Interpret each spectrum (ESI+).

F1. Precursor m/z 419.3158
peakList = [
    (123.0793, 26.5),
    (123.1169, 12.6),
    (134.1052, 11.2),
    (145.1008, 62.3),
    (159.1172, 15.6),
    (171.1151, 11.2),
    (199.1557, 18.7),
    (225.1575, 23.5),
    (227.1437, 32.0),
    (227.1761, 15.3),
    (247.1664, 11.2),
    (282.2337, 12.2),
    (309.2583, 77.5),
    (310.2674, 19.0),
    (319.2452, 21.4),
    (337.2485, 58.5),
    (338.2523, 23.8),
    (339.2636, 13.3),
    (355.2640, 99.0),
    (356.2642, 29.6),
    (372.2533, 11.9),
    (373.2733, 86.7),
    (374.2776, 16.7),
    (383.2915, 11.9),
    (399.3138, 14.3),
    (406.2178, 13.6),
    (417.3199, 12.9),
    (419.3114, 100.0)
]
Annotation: Mass differences fit C2H6O to 373.2733. Small ions: 159.1172 C12H15+, 145.1008 C11H13+, 123.1169 C9H15+. RT 488 s.

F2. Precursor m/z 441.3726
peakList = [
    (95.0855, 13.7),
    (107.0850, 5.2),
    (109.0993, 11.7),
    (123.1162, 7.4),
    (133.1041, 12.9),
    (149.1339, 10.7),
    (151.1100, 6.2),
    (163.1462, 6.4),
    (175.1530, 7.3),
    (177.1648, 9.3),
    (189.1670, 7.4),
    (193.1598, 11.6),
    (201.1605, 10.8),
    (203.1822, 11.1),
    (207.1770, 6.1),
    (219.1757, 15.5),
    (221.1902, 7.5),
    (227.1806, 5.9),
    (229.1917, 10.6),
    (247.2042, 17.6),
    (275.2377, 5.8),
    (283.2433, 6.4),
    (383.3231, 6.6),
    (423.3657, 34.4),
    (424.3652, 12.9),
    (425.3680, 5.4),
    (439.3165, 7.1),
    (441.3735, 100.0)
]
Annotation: Main product ions: 221.1902 C15H25O+, 123.1162 C9H15+, 107.0850 C8H11+, 95.0855 C7H11+. The ion is C30H49O2+. RT 489 s.

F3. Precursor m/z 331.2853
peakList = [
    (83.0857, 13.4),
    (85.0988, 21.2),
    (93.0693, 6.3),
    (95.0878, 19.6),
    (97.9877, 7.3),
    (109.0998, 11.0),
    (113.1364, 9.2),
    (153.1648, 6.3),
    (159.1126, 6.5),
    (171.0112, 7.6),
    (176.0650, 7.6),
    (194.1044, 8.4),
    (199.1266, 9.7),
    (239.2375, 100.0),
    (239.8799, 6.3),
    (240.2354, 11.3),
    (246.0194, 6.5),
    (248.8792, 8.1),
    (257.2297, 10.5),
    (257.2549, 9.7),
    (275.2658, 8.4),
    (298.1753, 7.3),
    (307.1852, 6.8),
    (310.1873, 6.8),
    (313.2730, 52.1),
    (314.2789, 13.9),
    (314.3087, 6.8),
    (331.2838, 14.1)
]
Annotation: Small ions: 93.0693 C7H9+, 83.0857 C6H11+. RT 490 s.

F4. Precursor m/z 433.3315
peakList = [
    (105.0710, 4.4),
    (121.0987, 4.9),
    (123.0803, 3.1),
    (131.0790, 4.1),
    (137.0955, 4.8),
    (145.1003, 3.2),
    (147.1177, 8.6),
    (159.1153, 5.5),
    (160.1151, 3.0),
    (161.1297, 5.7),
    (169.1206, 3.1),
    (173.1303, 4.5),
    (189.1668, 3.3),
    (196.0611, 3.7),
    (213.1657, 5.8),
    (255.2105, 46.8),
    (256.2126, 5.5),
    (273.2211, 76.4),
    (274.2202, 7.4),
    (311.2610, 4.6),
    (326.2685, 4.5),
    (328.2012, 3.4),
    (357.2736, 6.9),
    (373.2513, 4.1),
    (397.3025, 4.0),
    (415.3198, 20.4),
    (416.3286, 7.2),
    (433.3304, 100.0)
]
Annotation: Candidate ion formulas, none certain: C27H45O4+ 0.94. Under C27H45O4+: main product ions: 415.3198 C27H43O3+, 273.2211 C19H29O+, 255.2105 C19H27+, 145.1003 C11H13+, 137.0955 C9H13O+, 123.0803 C8H11O+. Mass differences fit H2O to 415.3198. RT 492 s.

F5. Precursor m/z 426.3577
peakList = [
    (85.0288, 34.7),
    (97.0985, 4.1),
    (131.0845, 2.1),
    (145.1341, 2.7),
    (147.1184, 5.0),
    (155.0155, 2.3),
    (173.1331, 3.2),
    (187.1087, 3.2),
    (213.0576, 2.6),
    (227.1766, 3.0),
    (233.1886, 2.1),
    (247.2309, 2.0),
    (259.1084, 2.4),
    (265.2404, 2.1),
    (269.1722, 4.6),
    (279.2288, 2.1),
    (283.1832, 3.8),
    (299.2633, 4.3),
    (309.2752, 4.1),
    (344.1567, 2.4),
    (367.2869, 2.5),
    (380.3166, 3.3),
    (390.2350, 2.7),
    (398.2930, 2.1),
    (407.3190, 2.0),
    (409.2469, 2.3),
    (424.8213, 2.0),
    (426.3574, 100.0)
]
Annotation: Assigned ions: 380.3166 C23H42NO3+, 173.1331 C13H17+, 131.0845 C10H11+, 85.0288 C4H5O2+. Tentative composition C25H48NO4+. Class: Fatty Acyls. RT 493 s.

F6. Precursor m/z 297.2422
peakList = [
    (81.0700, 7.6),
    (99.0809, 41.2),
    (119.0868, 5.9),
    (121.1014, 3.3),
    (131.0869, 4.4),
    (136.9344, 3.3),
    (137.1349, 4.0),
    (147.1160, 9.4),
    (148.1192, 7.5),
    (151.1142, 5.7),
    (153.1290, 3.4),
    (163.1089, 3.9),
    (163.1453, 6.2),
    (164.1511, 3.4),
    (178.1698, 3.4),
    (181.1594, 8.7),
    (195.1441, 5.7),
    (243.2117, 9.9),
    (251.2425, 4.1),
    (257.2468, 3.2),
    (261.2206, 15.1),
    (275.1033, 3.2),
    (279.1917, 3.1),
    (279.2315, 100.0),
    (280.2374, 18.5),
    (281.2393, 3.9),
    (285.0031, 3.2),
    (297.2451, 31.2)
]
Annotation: The ion is C18H33O3+. A better scan would help confirm this. RT 494 s.

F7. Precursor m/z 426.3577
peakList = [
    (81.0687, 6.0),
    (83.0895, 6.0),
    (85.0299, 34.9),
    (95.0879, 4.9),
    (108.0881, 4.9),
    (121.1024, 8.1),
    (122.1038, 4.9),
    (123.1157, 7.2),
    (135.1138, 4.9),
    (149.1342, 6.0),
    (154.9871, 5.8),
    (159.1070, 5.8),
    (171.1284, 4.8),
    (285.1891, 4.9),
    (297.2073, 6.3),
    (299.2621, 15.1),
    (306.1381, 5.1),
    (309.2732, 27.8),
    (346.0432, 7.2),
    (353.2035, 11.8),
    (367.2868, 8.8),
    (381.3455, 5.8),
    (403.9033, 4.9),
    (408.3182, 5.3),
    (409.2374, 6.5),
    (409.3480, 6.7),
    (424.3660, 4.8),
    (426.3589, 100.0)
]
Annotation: Tentative composition C25H48NO4+. A better scan would help confirm this. RT 495 s.

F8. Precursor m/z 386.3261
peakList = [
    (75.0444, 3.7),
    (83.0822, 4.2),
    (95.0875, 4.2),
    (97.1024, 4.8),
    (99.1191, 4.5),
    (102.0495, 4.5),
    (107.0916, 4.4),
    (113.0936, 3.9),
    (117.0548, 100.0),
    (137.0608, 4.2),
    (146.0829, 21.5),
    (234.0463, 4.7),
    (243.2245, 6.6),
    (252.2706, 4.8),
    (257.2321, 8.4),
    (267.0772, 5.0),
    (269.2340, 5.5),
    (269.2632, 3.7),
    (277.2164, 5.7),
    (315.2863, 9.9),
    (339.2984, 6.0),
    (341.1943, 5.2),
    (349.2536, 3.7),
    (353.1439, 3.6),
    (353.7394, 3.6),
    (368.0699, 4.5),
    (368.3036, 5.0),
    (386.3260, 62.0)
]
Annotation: Tentative composition C22H44NO4+. RT 496 s.

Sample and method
Species: Mus musculus
Instrument: Bruker impact HD (Q-TOF)
Time: embryonic day 15.5
Project: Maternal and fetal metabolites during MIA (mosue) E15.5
